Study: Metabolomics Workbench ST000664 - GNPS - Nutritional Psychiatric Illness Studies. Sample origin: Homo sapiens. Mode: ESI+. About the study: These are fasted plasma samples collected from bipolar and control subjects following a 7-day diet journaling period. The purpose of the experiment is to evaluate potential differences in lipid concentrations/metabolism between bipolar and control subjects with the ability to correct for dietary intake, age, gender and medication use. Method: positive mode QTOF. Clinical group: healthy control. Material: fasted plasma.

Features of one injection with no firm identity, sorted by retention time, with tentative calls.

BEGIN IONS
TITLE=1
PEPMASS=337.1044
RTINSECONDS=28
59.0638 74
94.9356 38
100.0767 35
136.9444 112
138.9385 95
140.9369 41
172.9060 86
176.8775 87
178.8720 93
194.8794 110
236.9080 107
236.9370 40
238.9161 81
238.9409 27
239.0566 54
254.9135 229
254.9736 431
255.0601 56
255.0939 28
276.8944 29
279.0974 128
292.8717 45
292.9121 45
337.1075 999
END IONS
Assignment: Best ion formula, uncertain: C18H18NaO5+. This ion alone may not settle the call.

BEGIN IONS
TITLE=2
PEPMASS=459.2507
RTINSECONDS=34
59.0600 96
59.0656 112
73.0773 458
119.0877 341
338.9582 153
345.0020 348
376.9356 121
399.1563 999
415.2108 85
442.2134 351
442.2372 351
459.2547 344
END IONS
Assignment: Fragments with one fitting formula: 73.0773 C3H9N2+, 59.0600 C2H7N2+. No confident formula. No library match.

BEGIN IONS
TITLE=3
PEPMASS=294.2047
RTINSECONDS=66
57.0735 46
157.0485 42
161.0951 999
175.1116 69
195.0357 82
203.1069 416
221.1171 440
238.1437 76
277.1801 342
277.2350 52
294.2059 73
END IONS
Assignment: Composition C17H28NO3+; not identified further. This scan alone may not settle the call.

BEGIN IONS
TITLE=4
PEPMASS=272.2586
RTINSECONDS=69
55.0575 11
81.0719 10
91.0527 28
95.0886 15
98.9727 15
100.0772 170 C5H10NO+
100.0886 23
109.1028 16 C8H13+
121.0984 21
137.1292 9
152.9863 36
155.1408 10
195.0899 11
237.1876 12
254.2173 12
254.2488 61 C16H32NO+
255.1920 25
255.2322 112 C16H31O2+
272.2607 999 C16H34NO2+ precursor
END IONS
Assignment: Likely formula C16H33NO2 ([M+H]+, ion C16H34NO2+). This scan alone may not settle the call.
Ranked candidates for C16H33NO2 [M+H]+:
- 17% 4-dodecyl-4-oxidomorpholin-4-ium, CCCCCCCCCCCC[N+]1([O-])CCOCC1
- 83% other

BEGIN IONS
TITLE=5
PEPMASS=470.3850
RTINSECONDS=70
109.1035 46
149.0422 63
184.0729 130 C9H12O4+•
235.2397 45
273.2657 73
275.2792 73
276.2840 170
291.2742 151
319.2672 53
361.3451 56 C25H45O+
371.3262 128
375.3321 100
389.3392 999
392.3534 110 C25H46NO2+
393.3377 59 C25H45O3+
399.3251 173 C27H43O2+
407.3443 45
407.3649 134
416.0074 45
416.3578 45
417.3398 708 C27H45O3+
434.3607 92 C27H48NO3+
435.3488 864 C27H47O4+
452.3027 94
453.1933 63
453.2276 94
453.3611 323 C27H49O5+
468.8170 80
END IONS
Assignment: Composition C27H52NO5+; not identified further.

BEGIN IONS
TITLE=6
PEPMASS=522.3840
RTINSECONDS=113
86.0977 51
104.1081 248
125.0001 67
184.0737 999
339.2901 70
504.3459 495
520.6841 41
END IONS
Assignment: Fragments with one fitting formula: 104.1081 C5H14NO+, 86.0977 C5H12N+. Often a marker: 104.1081 (choline); isomers are possible. Candidate ion formulas, none certain: C27H56NO6S+ (80% of fragment height). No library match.

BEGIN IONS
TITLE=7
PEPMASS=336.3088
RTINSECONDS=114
89.0606 227
133.0864 76
151.0966 999 C6H15O4+
319.2834 357 C18H39O4+
336.3134 271 C18H42NO4+ precursor
END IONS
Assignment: [M+NH4]+ of C18H38O4; a weak lead is Triethylene Glycol Monododecyl Ether, CCCCCCCCCCCCOCCOCCOCCO or something close to it. Class: Organooxygen compounds.
Ranked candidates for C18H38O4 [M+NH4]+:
- 70% Triethylene Glycol Monododecyl Ether, CCCCCCCCCCCCOCCOCCOCCO
- 6% 2-[2-[2-(10-methylundecoxy)ethoxy]ethoxy]ethanol, CC(C)CCCCCCCCCOCCOCCOCCO
- 5% 2-[2-[2-(3-methylundecoxy)ethoxy]ethoxy]ethanol, CCCCCCCCC(C)CCOCCOCCOCCO
- 4% 2-[2-[2-(9-methylundecoxy)ethoxy]ethoxy]ethanol, CCC(C)CCCCCCCCOCCOCCOCCO
- 3% 2-[2-[2-(5-methylundecoxy)ethoxy]ethoxy]ethanol, CCCCCCC(C)CCCCOCCOCCOCCO
- 12% other

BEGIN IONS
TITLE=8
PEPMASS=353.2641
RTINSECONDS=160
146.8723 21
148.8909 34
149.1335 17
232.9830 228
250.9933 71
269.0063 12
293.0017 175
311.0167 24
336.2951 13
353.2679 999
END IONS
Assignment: Best ion formula, uncertain: C19H38NaO4+. This ion alone may not settle the call.

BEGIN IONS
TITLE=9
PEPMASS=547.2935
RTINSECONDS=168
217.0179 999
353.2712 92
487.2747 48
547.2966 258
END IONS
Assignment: Candidate ion formulas, none certain: C27H47O9S+ (71% of fragment height). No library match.

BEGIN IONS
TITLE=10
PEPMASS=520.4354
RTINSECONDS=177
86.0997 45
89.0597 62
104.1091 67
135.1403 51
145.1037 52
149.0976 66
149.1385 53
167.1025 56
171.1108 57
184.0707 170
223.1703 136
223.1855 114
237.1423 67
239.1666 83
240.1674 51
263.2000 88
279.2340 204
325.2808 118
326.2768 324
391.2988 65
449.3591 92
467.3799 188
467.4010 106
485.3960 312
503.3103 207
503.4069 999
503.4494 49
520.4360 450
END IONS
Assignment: Precursor loses NH3 to 503.4069, H2O + NH3 to 485.3960. Fragments with one fitting formula: 149.0976 C10H13O+, 89.0597 C4H9O2+. No confident formula. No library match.

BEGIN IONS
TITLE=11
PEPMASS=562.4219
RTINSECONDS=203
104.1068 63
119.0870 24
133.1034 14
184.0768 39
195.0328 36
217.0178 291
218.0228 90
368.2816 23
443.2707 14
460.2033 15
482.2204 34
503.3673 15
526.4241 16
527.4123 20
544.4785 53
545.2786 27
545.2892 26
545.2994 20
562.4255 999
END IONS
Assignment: Fragments with one fitting formula: 119.0870 C9H11+, 104.1068 C5H14NO+. Often a marker: 104.1068 (choline); isomers are possible. Candidate ion formulas, none certain: C30H61NO6P+ (59% of fragment height). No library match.

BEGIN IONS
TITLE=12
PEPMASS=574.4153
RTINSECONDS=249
161.1299 40
216.1052 999 C10H18NO2S+
234.1219 47
255.2342 46 C16H31O2+
272.1325 129 C13H22NO3S+
279.2331 60 C18H31O2+
335.3292 49 C23H43O+
341.3059 756 C21H41O3+
401.4158 82 C29H53+
419.4250 314 C29H55O+
437.4346 587 C29H57O2+
465.4326 352 C30H57O3+
521.4496 90
521.4693 51
539.4633 256
556.4034 656 C31H58NO5S+
557.4686 962
574.4143 939 C31H60NO6S+ precursor
END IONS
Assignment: Best ion formula, uncertain: C31H60NO6S+.

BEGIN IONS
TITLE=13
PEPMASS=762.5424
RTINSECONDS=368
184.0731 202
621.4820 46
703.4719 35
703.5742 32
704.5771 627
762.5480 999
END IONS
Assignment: Best ion formula, uncertain: C42H78NNaO7P+. This ion alone may not settle the call.

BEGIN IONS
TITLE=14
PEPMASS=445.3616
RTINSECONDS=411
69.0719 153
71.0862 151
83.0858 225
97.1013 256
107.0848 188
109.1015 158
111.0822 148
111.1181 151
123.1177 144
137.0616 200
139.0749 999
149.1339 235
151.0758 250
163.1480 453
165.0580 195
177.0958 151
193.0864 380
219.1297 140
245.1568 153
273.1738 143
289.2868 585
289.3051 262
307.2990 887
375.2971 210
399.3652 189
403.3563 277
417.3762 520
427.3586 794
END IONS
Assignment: Fragments with one fitting formula: 149.1339 C11H17+, 123.1177 C9H15+, 111.1181 C8H15+, 109.1015 C8H13+, 97.1013 C7H13+, 83.0858 C6H11+, 71.0862 C5H11+. No confident formula. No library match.

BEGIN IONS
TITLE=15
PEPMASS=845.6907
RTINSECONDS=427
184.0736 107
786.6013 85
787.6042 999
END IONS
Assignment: Best ion formula, uncertain: C48H95NO8P+. What was isolated is the M+1 isotope of that ion.

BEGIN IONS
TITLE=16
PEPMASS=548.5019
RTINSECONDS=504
107.0502 155 C7H7O+
149.0598 410 C9H9O2+
163.1119 59 C11H15O+
167.0703 225 C9H11O3+
419.3526 904 C27H47O3+
475.4161 999 C31H55O3+
531.4774 168 C35H63O3+
548.5053 694 C35H66NO3+ precursor
END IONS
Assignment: Likely Irganox 1076, CCCCCCCCCCCCCCCCCCOC(=O)CCc1cc(C(C)(C)C)c(O)c(C(C)(C)C)c1 or a close isomer (C35H62O3, [M+NH4]+).
Ranked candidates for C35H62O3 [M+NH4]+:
- 77% Irganox 1076, CCCCCCCCCCCCCCCCCCOC(=O)CCc1cc(C(C)(C)C)c(O)c(C(C)(C)C)c1
- 3% octadecyl 3-(2,3-ditert-butyl-4-hydroxyphenyl)propanoate, CCCCCCCCCCCCCCCCCCOC(=O)CCc1ccc(O)c(C(C)(C)C)c1C(C)(C)C
- 20% other

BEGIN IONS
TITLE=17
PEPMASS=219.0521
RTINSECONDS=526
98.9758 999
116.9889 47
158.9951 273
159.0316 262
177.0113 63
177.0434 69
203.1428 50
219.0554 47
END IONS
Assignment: Likely metal adduct ion.

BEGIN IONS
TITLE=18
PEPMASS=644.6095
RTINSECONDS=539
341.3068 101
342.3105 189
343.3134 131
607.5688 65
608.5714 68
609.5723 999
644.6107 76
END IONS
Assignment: Best ion formula, uncertain: C39H80NO5+. What was isolated is the M+2 isotope of that ion.

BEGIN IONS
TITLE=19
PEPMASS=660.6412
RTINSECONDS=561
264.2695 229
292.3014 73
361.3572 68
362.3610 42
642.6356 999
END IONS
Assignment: Candidate ion formulas, none certain: C42H82N3O2+ (70% of fragment height). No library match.
